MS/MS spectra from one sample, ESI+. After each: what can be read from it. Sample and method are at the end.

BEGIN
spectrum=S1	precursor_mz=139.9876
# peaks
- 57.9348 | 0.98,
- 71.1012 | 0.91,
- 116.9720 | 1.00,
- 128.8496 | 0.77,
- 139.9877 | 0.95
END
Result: Reads as inorganic or metal-containing ion. Estimated probability 0.65. RT 225 s. CE 50.

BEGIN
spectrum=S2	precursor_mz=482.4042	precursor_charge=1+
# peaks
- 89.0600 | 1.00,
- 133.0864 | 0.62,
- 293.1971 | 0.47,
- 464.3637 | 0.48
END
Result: C25H56NO7+; most likely C25H52O7 as [M+NH4]+. No structure assigned. This scan alone may not settle the call. Estimated probability 0.83. RT 224 s. CE 50.
Structure candidates for C25H52O7 [M+NH4]+, most likely first: CCCCCCCCCCCCCOCCOCCOCCOCCOCCOCCO 23% | CC(C)CCCCCCCCCCOCCOCCOCCOCCOCCOCCO 4% | something else 73%

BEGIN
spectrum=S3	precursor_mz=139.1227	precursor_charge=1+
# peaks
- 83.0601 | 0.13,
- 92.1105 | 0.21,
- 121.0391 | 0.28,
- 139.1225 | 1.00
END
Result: Composition C8H15N2+; not identified further. The spectrum may be mixed. RT 225 s. CE 50.

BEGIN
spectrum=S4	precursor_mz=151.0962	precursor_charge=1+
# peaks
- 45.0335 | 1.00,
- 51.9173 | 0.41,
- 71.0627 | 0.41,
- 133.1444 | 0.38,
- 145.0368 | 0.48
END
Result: C6H15O4+; most likely C6H14O4 as [M+H]+. No structure assigned. Much of the strong signal is not assigned to this ion. RT 225 s. CE 50.

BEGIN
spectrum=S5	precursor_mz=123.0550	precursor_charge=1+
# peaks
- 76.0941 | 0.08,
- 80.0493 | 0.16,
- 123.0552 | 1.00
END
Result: C6H7N2O+; most likely C6H6N2O as [M+H]+. No structure assigned. This scan alone may not settle the call. Estimated probability 0.85. RT 224 s. CE 50.
Peak formulas, by exact mass: 123.0552 C6H7N2O+ precursor | 80.0493 C5H6N+ (HNCO lost)
Structure candidates for C6H6N2O [M+H]+, most likely first: Nicotinamide, NC(=O)c1cccnc1 44% | Isonicotinamide, NC(=O)c1ccncc1 14% | 2-(nitrosomethyl)pyridine, O=NCc1ccccn1 3% | something else 39%

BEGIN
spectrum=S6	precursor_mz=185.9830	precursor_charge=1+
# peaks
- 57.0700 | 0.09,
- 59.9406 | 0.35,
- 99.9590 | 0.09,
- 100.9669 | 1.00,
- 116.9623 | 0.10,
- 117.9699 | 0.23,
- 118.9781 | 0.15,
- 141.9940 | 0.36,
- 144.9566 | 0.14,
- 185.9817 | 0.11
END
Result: Reads as inorganic or metal-containing ion. Estimated probability 0.80. RT 225 s. CE 50.

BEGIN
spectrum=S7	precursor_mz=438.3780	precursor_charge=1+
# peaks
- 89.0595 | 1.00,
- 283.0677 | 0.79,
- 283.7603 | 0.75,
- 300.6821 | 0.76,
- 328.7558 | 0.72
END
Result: Tentative composition C23H52NO6+. This scan alone may not settle the call. Much of the strong signal is not assigned to this ion. RT 224 s. CE 50.

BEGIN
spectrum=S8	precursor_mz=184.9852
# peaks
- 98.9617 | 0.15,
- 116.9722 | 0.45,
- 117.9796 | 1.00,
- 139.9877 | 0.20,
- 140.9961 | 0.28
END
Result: Reads as inorganic or metal-containing ion. Estimated probability 0.80. RT 223 s. CE 50.

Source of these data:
Mass spectrometer: Thermo Orbitrap Exploris 240
Run type: blank
Dataset: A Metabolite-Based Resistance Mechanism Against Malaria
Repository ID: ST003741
